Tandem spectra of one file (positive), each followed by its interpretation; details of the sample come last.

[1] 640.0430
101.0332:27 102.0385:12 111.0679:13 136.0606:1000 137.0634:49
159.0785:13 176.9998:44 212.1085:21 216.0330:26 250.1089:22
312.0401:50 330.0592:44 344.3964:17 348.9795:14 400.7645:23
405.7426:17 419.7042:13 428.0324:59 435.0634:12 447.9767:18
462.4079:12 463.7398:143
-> Tentatively Nc1ncnc2c1ncn2C1OC(COP(=O)(O)OP(=O)(O)OCC(O)C(O)C(O)C=O)C(O)C1OP(=O)(O)O or a related isomer (C15H24N5O17P3, [M+H]+). Confidence 0.52. Observed at 5.1 min.
Candidates for C15H24N5O17P3 [M+H]+, with the chance of each: Nc1ncnc2c1ncn2C1OC(COP(=O)(O)OP(=O)(O)OCC(O)C(O)C(O)C=O)C(O)C1OP(=O)(O)O 0.06; Nc1ncnc2c1ncn2C1OC(COP(=O)(O)OP(=O)(O)OCC2OC(O)C(O)C2O)C(O)C1OP(=O)(O)O 0.05; ADP-ribose 2'-phosphate, Nc1ncnc2c1ncn2C1OC(COP(=O)(O)OP(=O)(O)OC2OC(CO)C(O)C2O)C(O)C1OP(=O)(O)O 0.03; not listed 0.86
Assigned peaks: 136.0606 C4H10NO4+

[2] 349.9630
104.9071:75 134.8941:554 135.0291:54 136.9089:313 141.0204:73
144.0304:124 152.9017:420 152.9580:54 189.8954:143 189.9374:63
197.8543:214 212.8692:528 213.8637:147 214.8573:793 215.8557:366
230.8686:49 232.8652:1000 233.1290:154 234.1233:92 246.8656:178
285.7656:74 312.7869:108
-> Likely inorganic or metal-containing ion. Confidence 0.65. Observed at 41.4 min.

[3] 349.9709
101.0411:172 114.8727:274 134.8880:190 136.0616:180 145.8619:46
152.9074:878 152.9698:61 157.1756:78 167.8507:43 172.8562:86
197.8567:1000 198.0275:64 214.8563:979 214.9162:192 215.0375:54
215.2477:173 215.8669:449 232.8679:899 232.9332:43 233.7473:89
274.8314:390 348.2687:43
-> Likely inorganic or metal-containing ion. Confidence 0.65. Observed at 42.9 min.

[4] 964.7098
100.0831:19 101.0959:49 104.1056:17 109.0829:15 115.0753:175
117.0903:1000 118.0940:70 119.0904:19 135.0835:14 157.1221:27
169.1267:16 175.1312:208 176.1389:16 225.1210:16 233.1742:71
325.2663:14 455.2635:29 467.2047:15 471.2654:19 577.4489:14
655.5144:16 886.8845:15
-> [M+NH4]+ of C48H98O17, probably CC(O)COC(C)COC(C)COC(C)COC(C)COC(C)COC(C)COC(C)COC(C)COC(C)COC(C)COC(C)COC(C)COC(C)COC(C)COC(C)CO. Confidence 0.73. Observed at 35.9 min.
Candidates for C48H98O17 [M+NH4]+, with the chance of each: CC(O)COC(C)COC(C)COC(C)COC(C)COC(C)COC(C)COC(C)COC(C)COC(C)COC(C)COC(C)COC(C)COC(C)COC(C)COC(C)CO 0.73; not listed 0.27
Assigned peaks: 101.0959 C6H13O+; 115.0753 C6H11O2+; 117.0903 C6H13O2+; 233.1742 C12H25O4+

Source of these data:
Source: Homo sapiens
MS platform: 6530 QTOF
This injection: time: 30 min
Title: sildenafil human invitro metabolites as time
Keywords: sildenafil, metabolism
